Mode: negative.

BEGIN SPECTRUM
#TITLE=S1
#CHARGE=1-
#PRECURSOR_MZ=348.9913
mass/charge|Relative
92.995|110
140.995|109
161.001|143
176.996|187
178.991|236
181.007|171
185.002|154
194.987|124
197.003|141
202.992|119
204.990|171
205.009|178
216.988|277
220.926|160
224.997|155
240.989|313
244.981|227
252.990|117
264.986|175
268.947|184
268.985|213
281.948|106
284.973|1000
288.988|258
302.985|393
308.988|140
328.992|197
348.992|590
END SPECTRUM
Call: Neutral losses: CH2O2 to 302.985, CH2O2 + H2O to 284.973. Candidate ion formulas, none certain: C11H10ClN2O7S- (score 0.13, explains 90%). The spectrum may be mixed. It comes off at 6.0 min. Energy setting: 40.

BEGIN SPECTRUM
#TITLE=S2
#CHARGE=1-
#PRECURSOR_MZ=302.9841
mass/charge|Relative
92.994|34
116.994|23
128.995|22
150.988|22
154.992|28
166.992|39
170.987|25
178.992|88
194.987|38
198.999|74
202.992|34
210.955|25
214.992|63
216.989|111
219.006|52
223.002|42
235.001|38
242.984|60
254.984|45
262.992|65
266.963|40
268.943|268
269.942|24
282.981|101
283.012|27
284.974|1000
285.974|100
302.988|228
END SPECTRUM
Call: Likely inorganic or metal-containing ion. This scan alone may not settle the call. The spectrum may be mixed. It comes off at 6.0 min. Energy setting: 40.

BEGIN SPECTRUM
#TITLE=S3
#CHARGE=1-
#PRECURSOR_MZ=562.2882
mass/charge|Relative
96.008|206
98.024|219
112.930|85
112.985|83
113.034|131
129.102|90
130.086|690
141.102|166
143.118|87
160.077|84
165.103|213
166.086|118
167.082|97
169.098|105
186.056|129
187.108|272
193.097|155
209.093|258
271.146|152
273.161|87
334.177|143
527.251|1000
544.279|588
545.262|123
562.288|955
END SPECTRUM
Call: Neutral losses: NH3 to 545.262, H2O to 544.279, H2O + NH3 to 527.251. Candidate ion formulas, none certain: C32H40N3O6- (score 0.27, explains 100%). It comes off at 6.0 min. Energy setting: 40.

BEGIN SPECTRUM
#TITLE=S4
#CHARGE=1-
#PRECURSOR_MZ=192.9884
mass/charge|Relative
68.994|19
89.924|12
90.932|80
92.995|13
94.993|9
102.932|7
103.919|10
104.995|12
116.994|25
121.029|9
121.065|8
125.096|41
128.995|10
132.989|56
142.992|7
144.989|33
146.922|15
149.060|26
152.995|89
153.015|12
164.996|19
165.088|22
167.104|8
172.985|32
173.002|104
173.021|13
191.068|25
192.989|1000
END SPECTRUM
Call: Best ion formula, uncertain: C5F7-. Another ion of the same compound would help confirm this. It comes off at 5.9 min. Energy setting: 40.

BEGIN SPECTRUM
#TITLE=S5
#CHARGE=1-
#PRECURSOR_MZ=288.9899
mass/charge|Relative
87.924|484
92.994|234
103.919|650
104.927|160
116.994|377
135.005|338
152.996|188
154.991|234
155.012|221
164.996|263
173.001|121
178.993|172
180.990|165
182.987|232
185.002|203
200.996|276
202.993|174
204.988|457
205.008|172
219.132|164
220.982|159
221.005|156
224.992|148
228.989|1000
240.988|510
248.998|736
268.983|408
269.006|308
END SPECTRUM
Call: Probably not a sample metabolite as such: copper adduct ion, CuC12H11O3Na-. The spectrum may be mixed. It comes off at 5.9 min. Energy setting: 40.

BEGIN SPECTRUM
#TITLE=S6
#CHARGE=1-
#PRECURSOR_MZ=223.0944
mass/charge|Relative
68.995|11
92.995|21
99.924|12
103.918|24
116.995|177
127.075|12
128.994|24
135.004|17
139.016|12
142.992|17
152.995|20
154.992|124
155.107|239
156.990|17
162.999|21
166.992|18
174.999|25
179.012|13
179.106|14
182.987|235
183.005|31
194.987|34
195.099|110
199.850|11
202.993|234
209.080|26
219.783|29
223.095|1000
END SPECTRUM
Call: The ion is C10H16NaO4-. Another ion of the same compound would help confirm this. The spectrum may be mixed. It comes off at 6.1 min. Energy setting: 40.

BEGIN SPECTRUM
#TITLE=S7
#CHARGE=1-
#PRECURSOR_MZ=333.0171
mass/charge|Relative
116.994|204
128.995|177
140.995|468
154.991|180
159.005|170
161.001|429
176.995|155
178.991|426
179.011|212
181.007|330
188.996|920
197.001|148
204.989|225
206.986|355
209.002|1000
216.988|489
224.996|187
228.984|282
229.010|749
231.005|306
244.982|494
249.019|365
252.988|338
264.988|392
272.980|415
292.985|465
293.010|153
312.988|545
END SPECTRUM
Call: Probably not a sample metabolite as such: cobalt adduct ion, CoC7H18N2O7S-. The spectrum may be mixed. It comes off at 6.0 min. Energy setting: 40.

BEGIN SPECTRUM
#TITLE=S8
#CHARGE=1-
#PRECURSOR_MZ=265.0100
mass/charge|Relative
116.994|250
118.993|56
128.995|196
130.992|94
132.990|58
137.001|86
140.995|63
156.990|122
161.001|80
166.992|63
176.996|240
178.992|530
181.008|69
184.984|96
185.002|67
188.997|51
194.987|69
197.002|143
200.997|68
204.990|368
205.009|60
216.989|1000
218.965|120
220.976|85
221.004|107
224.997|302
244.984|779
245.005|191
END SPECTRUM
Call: Best ion formula, uncertain: C8H4F7O2-. Another ion of the same compound would help confirm this. The spectrum may be mixed. It comes off at 6.0 min. Energy setting: 40.
Peak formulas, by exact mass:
  116.994 C5F3-
  132.990 C5F3O-
  156.990 C2F7-
  184.984 C3F7O- loss of C5H4O
  188.997 C5H2F5O2- loss of C3H2F2
  200.997 C6H2F5O2- loss of C2H2F2
  205.009 C6H3F6O- loss of C2HFO
  216.989 C7F7- loss of CH4O2
  221.004 C6H3F6O2- loss of C2HF
  245.005 C8H3F6O2- loss of HF

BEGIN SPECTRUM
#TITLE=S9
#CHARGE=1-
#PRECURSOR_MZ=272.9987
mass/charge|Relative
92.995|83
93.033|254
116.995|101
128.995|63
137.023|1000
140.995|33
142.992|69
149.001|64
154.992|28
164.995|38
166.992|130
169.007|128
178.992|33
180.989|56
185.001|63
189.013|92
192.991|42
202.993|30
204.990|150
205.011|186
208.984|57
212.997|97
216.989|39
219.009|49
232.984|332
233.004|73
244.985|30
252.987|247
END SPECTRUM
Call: Best ion formula, uncertain: C6H4F7O4-. Another ion of the same compound would help confirm this. The spectrum may be mixed. It comes off at 6.0 min. Energy setting: 40.

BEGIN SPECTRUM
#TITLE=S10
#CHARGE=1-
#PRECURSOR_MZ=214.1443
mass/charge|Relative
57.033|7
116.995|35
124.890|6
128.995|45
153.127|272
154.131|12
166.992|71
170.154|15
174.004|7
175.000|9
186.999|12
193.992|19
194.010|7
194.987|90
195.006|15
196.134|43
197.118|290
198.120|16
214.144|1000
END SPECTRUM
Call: Best ion formula, uncertain: C11H20NO3-. It comes off at 6.0 min. Energy setting: 40.
Peak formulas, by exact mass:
  153.127 C10H17O- loss of CH3NO2
  170.154 C10H20NO- loss of CO2
  196.134 C11H18NO2- loss of H2O
  197.118 C11H17O3- loss of NH3
  214.144 C11H20NO3- precursor

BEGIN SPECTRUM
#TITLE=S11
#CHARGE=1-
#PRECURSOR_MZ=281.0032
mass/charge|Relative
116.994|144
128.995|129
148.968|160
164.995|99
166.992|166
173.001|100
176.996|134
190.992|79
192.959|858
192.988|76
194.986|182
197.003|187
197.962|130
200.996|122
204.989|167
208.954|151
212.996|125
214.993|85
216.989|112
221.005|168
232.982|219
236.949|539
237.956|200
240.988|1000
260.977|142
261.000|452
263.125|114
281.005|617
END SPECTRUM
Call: Best ion formula, uncertain: C8H4F7O3-. Another ion of the same compound would help confirm this. The spectrum may be mixed. It comes off at 6.0 min. Energy setting: 40.

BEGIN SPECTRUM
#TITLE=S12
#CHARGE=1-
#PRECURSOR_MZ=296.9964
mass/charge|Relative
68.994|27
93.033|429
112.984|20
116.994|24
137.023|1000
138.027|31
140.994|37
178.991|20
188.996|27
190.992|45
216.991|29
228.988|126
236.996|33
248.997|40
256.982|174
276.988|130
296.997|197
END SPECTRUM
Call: The ion is C8H4F3N2O7-. Another ion of the same compound would help confirm this. The spectrum may be mixed. It comes off at 6.0 min. Energy setting: 40.

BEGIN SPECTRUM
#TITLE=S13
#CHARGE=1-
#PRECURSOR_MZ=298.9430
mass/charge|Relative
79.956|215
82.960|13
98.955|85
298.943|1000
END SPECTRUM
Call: Likely inorganic or metal-containing ion. It comes off at 6.0 min. Energy setting: 40.

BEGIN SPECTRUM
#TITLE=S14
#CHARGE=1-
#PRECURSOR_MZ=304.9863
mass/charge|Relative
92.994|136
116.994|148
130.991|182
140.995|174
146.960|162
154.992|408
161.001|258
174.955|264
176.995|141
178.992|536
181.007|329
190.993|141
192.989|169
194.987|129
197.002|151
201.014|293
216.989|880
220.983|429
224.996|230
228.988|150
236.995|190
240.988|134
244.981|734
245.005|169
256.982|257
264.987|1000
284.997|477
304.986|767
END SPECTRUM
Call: Candidate ion formulas, none certain: C10H4F3N2O4S- (score 0.32, explains 82%). The spectrum may be mixed. It comes off at 6.1 min. Energy setting: 40.

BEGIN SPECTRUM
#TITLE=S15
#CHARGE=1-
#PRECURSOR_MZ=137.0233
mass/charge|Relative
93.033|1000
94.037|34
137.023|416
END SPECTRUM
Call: Tentatively Salicylic acid, O=C(O)c1ccccc1O (C7H6O3, [M-H]-). It comes off at 6.0 min. Energy setting: 40.
Possible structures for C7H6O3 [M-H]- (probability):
  52% Salicylic acid, O=C(O)c1ccccc1O
  18% 4-Hydroxybenzoic acid, O=C(O)c1ccc(O)cc1
  5% O=C(O)C1=CC(=CO)C=C1
  25% none of these
Peak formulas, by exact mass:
  93.033 C6H5O- loss of CO2
  137.023 C7H5O3- precursor

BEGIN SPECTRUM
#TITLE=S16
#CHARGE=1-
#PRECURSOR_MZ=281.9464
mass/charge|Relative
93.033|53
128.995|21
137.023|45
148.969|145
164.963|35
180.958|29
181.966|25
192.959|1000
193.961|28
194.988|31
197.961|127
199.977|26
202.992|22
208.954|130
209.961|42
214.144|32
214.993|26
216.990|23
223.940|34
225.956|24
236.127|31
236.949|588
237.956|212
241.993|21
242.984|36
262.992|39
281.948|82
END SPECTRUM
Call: Likely inorganic or metal-containing ion. It comes off at 6.0 min. Energy setting: 40.

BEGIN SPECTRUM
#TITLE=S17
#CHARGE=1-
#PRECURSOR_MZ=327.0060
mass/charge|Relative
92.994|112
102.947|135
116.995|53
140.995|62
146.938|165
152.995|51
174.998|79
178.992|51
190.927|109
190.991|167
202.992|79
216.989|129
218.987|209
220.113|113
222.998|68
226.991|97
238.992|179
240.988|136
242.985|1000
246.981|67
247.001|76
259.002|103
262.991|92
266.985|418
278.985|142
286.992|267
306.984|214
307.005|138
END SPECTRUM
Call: Likely metal adduct ion. The spectrum may be mixed. It comes off at 6.1 min. Energy setting: 40.

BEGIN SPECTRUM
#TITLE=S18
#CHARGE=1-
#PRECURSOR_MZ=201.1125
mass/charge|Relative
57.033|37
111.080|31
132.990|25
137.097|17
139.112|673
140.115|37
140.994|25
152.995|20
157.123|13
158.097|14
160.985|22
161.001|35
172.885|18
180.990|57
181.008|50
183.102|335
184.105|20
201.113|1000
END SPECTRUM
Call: Best ion formula, uncertain: C10H17O4-. This spectrum alone may not be enough to confirm it. It comes off at 6.1 min. Energy setting: 40.
Possible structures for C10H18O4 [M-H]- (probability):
  18% Sebacic acid, O=C(O)CCCCCCCCC(=O)O
  4% 3,4-dimethyloctanedioic acid, CC(CCCC(=O)O)C(C)CC(=O)O
  78% none of these
Peak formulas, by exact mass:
  57.033 C3H5O-
  111.080 C7H11O- loss of C3H6O3
  139.112 C9H15O- loss of CH2O3
  183.102 C10H15O3- loss of H2O
  201.113 C10H17O4- precursor

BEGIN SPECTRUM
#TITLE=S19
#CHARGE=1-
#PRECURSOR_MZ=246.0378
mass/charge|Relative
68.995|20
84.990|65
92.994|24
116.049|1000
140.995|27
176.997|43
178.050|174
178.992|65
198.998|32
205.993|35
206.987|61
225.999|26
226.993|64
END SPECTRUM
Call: Best ion formula, uncertain: C10H7F3NO3-. It comes off at 5.9 min. Energy setting: 40.
Possible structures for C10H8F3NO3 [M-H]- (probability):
  16% trifluoromethyl 2-benzamidoacetate, O=C(CNC(=O)c1ccccc1)OC(F)(F)F
  84% none of these
Peak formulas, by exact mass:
  84.990 CF3O-
  116.049 C8H6N-

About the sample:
Species: Edwardsiella tarda
Mass spectrometer: Agilent 6470A
This injection: material: Bacterial cells; time: 5 h; medium: M9 minimal medium; treatment: exogenous L-arginine; strain: ATCC 15947; chromatography: Normal phase; Agilent ZORBAX Eclipse Plus C18 (100 x 2.1 mm, 3.5 µm)
Title: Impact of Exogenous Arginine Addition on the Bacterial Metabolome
